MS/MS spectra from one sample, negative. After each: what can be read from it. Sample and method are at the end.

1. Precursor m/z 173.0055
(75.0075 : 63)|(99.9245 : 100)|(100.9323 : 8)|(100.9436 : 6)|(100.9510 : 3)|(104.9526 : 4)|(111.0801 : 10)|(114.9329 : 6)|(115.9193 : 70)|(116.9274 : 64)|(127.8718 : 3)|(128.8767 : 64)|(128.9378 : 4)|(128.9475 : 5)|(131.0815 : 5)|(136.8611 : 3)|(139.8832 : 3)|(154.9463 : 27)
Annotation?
Likely inorganic or metal-containing ion. The spectrum may be mixed. Retention 2.6 min. Energy setting: 40.

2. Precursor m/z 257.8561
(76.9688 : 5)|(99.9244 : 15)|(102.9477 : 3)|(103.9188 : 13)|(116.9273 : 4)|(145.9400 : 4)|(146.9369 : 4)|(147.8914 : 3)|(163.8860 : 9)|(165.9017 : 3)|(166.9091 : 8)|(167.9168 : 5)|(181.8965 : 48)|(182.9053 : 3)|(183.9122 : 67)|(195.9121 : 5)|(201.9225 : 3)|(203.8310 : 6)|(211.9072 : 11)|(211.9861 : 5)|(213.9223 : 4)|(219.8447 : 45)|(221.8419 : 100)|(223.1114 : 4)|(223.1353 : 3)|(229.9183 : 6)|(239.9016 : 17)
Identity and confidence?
Likely inorganic or metal-containing ion. The spectrum may be mixed. Retention 2.5 min. Energy setting: 40.

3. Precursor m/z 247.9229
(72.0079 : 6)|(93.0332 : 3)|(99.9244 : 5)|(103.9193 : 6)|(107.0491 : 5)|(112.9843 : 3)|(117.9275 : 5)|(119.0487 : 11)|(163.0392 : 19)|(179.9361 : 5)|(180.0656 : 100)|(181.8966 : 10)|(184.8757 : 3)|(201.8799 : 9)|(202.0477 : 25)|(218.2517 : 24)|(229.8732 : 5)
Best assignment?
Likely inorganic or metal-containing ion. A better scan would help confirm this. The spectrum may be mixed. Retention 2.5 min. Energy setting: 40.

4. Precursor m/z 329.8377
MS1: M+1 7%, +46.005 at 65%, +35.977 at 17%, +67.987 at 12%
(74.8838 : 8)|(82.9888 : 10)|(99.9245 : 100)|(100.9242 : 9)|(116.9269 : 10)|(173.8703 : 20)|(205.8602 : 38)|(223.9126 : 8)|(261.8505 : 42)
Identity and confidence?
Likely inorganic or metal-containing ion. Retention 2.6 min. Energy setting: 40.

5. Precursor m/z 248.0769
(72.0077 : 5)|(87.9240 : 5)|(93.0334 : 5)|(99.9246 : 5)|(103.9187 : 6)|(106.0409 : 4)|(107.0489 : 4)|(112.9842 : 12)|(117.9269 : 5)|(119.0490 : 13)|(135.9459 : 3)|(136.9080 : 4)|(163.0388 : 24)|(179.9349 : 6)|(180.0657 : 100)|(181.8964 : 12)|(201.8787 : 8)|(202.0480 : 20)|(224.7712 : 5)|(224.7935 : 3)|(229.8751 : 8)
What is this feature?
Likely inorganic or metal-containing ion. A better scan would help confirm this. The spectrum may be mixed. Retention 2.6 min. Energy setting: 40.

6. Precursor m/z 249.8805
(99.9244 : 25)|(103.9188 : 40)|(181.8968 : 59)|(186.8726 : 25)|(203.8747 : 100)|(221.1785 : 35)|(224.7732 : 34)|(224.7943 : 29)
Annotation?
Likely inorganic or metal-containing ion. The spectrum may be mixed. Retention 2.5 min. Energy setting: 40.

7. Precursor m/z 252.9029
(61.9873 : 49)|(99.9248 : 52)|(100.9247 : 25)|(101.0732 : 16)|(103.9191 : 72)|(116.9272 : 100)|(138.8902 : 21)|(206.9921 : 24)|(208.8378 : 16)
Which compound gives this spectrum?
Likely inorganic or metal-containing ion. The spectrum may be mixed. Retention 2.6 min. Energy setting: 40.

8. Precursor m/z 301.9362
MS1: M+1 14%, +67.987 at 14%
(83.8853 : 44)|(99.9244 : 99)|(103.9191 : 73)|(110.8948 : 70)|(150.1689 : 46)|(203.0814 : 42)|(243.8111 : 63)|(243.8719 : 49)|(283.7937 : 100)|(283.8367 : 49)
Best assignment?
Likely inorganic or metal-containing ion. Retention 2.6 min. Energy setting: 40.

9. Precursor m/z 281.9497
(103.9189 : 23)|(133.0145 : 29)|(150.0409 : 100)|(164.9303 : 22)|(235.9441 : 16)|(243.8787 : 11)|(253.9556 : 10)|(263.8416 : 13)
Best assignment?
Likely inorganic or metal-containing ion. A better scan would help confirm this. The spectrum may be mixed. Retention 2.6 min. Energy setting: 40.

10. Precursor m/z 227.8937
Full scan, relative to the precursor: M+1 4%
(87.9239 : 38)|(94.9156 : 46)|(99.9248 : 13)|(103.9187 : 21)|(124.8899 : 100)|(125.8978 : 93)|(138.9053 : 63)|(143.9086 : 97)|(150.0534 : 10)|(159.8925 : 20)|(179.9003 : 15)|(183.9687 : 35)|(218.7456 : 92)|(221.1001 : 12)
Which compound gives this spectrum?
Likely inorganic or metal-containing ion. Retention 2.6 min. Energy setting: 40.

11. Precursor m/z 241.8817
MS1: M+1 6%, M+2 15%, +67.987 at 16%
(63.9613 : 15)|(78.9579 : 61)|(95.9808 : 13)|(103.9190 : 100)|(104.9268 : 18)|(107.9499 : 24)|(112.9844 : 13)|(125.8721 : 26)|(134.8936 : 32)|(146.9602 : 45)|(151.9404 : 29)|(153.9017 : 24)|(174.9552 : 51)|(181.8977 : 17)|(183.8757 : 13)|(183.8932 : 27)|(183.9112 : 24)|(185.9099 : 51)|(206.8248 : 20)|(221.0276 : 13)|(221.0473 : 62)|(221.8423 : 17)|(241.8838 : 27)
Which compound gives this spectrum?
Likely inorganic or metal-containing ion. Retention 2.6 min. Energy setting: 40.

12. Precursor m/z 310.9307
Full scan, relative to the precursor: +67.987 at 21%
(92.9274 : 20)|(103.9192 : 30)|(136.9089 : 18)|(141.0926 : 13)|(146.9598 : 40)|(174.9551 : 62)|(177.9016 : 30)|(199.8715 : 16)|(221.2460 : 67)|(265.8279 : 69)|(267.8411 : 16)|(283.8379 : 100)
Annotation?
Likely inorganic or metal-containing ion. Retention 2.6 min. Energy setting: 40.

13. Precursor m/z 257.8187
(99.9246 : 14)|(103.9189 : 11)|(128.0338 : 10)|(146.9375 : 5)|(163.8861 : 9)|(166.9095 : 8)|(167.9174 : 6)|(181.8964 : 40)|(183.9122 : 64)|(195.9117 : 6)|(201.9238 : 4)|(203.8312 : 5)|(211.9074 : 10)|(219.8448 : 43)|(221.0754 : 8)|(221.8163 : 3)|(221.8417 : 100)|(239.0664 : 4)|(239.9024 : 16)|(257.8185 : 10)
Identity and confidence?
Likely inorganic or metal-containing ion. The spectrum may be mixed. Retention 2.6 min. Energy setting: 40.

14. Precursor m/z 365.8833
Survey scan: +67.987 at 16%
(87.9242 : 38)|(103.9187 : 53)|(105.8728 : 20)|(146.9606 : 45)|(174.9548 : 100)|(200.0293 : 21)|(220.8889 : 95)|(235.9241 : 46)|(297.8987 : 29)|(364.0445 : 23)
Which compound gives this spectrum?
Likely inorganic or metal-containing ion. Retention 2.5 min. Energy setting: 40.

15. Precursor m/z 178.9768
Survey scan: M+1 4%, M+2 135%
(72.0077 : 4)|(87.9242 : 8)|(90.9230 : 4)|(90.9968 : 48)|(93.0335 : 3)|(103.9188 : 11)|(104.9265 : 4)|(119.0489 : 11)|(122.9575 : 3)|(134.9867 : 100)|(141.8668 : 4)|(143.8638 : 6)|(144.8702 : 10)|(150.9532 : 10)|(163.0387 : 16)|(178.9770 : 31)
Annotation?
Likely inorganic or metal-containing ion. Retention 2.6 min. Energy setting: 40.

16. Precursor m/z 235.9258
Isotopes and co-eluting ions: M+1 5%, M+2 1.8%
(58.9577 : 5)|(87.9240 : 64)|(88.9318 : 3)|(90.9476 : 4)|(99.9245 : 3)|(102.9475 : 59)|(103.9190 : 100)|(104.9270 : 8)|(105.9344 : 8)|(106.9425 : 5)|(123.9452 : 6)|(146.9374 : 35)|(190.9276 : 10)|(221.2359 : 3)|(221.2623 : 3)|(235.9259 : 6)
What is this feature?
Likely inorganic or metal-containing ion. Retention 2.5 min. Energy setting: 40.

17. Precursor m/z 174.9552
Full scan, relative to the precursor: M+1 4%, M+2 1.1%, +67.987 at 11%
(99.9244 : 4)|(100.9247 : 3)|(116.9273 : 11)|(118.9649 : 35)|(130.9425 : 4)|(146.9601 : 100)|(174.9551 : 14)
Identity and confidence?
Likely inorganic or metal-containing ion. Retention 2.6 min. Energy setting: 40.

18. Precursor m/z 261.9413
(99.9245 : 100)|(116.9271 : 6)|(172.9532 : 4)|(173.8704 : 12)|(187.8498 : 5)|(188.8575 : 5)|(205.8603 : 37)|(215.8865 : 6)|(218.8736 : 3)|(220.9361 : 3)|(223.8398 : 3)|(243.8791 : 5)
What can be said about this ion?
Likely inorganic or metal-containing ion. The spectrum may be mixed. Retention 2.6 min. Energy setting: 40.

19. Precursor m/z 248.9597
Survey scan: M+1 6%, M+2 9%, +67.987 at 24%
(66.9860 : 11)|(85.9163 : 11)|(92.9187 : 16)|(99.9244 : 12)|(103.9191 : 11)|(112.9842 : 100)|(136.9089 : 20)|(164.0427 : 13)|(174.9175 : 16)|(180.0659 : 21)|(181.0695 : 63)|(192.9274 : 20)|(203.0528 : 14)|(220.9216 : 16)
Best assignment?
Likely inorganic or metal-containing ion. A better scan would help confirm this. Retention 2.5 min. Energy setting: 40.

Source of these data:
Organism: Edwardsiella tarda
Instrument: Agilent 6470A
Treatment: control (no arginine)
Material: Bacterial cells
Medium: M9 minimal medium
Strain: ATCC 15947
Time: 5 h
Run details: sample source: Wild-type
Study: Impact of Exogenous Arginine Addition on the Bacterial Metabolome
